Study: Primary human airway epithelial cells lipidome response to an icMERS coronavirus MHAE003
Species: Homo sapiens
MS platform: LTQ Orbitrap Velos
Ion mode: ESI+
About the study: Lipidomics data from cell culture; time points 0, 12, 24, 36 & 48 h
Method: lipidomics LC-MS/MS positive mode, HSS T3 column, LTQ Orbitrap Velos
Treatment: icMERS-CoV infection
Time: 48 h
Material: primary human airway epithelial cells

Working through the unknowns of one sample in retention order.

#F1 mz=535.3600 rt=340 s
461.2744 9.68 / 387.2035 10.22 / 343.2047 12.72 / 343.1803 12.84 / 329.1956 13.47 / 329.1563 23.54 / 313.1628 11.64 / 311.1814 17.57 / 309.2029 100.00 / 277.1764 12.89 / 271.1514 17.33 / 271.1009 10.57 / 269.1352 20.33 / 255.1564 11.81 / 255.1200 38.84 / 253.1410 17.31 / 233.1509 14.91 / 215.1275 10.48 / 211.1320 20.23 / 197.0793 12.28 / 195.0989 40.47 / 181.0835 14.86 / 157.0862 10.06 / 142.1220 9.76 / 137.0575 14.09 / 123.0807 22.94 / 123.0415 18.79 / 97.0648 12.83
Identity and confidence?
Tentative formulas, best first: C29H52NaO7+ 0.12.

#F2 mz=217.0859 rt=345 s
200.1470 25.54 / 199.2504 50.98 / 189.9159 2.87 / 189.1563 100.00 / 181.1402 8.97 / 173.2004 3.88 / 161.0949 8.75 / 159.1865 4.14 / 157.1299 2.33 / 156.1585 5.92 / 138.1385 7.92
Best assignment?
The ion is C13H13O3+. A better scan would help confirm this. Much of the strong signal is not assigned to this ion.

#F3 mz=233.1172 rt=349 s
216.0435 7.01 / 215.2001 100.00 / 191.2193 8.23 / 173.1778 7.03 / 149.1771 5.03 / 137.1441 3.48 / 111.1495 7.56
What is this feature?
The ion is C14H17O3+. A better scan would help confirm this. Much of the strong signal is not assigned to this ion.

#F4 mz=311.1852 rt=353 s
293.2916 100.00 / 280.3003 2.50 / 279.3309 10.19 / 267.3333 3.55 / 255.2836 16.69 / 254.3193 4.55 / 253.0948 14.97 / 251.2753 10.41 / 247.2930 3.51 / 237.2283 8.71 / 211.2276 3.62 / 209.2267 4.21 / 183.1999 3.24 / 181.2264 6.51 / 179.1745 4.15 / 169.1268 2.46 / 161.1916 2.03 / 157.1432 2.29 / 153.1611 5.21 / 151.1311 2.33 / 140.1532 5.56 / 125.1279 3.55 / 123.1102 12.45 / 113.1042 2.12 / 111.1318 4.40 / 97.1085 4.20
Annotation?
Best ion formula, uncertain: C17H27O5+. A better scan would help confirm this. Much of the strong signal is not assigned to this ion.

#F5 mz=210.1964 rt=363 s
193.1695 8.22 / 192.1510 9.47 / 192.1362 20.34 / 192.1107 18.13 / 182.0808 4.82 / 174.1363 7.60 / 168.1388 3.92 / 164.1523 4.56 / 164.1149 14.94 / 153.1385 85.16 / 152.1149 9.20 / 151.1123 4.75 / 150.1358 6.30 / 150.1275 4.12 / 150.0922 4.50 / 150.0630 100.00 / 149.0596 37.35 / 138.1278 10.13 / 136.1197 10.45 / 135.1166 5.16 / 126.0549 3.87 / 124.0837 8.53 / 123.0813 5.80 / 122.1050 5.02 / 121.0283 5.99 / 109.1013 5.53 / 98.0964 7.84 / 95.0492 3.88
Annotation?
Best ion formula, uncertain: C12H24N3+.

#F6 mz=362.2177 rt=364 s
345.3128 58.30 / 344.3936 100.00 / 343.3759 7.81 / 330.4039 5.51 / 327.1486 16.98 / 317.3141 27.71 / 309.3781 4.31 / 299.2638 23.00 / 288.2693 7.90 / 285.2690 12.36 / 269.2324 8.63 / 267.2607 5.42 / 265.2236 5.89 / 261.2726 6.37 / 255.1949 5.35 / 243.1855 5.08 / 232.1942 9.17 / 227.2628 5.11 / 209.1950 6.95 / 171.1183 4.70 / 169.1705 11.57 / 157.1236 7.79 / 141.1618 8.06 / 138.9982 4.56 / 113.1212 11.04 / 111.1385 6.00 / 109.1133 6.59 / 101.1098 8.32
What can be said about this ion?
Best ion formula, uncertain: C17H32NO7+. A better scan would help confirm this. Much of the strong signal is not assigned to this ion.

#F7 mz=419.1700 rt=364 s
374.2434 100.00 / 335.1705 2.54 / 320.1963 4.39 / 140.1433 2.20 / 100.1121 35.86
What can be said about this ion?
The ion is C22H27O8+. This ion alone may not settle the call. Much of the strong signal is not assigned to this ion.

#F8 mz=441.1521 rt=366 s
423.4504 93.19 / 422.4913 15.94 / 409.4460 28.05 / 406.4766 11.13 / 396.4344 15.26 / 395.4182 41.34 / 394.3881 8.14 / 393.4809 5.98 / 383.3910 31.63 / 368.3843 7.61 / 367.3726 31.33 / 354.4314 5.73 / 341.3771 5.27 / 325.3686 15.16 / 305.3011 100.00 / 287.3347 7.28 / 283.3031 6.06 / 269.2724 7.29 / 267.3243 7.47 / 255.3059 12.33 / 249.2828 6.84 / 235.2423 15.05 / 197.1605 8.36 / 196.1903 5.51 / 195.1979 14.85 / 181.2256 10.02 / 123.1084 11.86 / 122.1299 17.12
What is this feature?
The ion is C22H26NaO8+. A better scan would help confirm this.

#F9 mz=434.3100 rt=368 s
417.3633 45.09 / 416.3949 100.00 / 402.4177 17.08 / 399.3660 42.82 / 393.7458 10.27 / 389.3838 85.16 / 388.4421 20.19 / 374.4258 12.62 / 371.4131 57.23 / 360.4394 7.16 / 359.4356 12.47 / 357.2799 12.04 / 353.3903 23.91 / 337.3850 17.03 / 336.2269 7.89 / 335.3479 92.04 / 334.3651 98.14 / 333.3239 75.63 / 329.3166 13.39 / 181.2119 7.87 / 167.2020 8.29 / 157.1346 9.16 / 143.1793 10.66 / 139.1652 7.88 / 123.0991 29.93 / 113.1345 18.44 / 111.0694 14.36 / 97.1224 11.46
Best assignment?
Low-mass fragments fit 157.1346 C8H17N2O+, 143.1793 C10H23+.

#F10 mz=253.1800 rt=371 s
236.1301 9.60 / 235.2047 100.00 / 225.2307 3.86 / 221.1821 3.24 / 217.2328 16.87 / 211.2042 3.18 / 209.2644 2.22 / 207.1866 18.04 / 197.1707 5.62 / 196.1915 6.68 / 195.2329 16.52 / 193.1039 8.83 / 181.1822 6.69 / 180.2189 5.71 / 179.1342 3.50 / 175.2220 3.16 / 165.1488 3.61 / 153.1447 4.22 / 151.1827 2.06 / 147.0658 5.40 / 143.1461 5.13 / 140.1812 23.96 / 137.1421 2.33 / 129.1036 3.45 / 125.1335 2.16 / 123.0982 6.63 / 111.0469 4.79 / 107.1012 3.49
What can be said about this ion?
The ion is C15H25O3+. A better scan would help confirm this. Much of the strong signal is not assigned to this ion.

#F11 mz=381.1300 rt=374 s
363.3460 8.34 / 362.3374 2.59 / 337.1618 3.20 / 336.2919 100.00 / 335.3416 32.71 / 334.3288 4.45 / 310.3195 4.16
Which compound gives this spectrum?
Best ion formula, uncertain: C20H22NaO6+. This ion alone may not settle the call. Much of the strong signal is not assigned to this ion.

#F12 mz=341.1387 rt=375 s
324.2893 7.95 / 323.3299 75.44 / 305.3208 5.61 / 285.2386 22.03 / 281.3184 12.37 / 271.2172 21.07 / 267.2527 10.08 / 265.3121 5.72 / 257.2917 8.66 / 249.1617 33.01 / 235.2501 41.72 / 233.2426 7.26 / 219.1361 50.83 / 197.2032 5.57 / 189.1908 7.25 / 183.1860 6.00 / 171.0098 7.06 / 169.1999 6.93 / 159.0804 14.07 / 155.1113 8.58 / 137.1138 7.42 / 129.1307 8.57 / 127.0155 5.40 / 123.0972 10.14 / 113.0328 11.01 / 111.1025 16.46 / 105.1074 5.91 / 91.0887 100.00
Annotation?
Best ion formula, uncertain: C20H21O5+. A better scan would help confirm this. Much of the strong signal is not assigned to this ion.

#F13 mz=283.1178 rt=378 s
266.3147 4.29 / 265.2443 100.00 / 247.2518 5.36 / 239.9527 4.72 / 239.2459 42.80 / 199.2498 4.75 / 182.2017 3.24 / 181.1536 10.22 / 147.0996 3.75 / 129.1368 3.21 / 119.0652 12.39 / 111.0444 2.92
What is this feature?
Best ion formula, uncertain: C14H19O6+. A better scan would help confirm this. Much of the strong signal is not assigned to this ion.

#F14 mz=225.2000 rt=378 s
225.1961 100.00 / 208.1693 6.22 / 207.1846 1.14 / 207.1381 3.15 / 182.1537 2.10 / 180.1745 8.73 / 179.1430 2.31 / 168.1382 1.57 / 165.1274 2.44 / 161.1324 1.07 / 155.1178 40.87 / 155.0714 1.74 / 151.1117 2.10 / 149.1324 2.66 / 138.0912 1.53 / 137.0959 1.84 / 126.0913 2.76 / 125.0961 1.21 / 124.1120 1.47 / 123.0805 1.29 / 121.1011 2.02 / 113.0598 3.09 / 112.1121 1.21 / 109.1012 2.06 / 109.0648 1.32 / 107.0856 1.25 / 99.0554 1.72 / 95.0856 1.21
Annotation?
Unassigned.

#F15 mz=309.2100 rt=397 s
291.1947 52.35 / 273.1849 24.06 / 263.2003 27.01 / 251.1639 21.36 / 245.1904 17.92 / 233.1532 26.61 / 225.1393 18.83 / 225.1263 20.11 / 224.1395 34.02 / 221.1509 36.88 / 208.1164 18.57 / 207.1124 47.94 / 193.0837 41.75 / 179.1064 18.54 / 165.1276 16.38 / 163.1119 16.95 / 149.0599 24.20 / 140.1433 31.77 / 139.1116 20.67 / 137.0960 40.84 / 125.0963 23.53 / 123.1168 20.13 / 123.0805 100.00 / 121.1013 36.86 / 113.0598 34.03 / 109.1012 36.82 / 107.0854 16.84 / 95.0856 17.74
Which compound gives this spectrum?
Low-mass fragments fit 140.1433 C9H18N+, 123.1168 C9H15+, 121.1013 C9H13+, 109.1012 C8H13+, 107.0854 C8H11+, 95.0856 C7H11+.

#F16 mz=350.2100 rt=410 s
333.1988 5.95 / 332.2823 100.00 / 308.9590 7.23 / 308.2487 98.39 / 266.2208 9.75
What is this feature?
Best ion formula, uncertain: C23H28NO2+. A better scan would help confirm this. Much of the strong signal is not assigned to this ion.

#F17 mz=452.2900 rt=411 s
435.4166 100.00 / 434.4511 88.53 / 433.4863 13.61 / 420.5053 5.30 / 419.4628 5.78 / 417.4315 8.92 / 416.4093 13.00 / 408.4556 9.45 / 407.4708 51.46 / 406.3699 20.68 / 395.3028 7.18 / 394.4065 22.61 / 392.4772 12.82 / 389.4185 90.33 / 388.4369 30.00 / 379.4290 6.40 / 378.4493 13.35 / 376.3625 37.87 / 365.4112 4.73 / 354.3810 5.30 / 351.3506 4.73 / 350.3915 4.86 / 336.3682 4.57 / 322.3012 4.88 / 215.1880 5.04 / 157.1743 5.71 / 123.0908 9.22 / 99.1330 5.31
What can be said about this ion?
Best ion formula, uncertain: C27H38N3O3+. A better scan would help confirm this. Much of the strong signal is not assigned to this ion.

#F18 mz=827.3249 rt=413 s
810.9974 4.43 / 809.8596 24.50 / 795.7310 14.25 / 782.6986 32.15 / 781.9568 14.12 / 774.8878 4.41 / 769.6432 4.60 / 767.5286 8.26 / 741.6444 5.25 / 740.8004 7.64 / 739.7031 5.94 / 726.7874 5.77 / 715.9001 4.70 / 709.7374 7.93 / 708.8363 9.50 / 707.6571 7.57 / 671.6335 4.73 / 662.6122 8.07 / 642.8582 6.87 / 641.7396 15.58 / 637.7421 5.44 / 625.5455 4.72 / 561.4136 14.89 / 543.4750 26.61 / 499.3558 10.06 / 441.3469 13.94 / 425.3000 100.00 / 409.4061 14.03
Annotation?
Best ion formula, uncertain: C44H52NaO14+.

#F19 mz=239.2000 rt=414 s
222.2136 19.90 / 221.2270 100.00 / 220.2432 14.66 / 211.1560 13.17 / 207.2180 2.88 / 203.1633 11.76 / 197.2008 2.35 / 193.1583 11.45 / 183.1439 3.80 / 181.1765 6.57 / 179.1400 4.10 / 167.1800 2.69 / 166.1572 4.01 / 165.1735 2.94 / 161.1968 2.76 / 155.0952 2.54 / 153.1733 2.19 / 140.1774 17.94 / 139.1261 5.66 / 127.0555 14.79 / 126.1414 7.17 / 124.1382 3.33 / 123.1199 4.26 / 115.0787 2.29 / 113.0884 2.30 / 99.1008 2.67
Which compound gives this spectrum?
Best ion formula, uncertain: C15H27O2+. Much of the strong signal is not assigned to this ion.
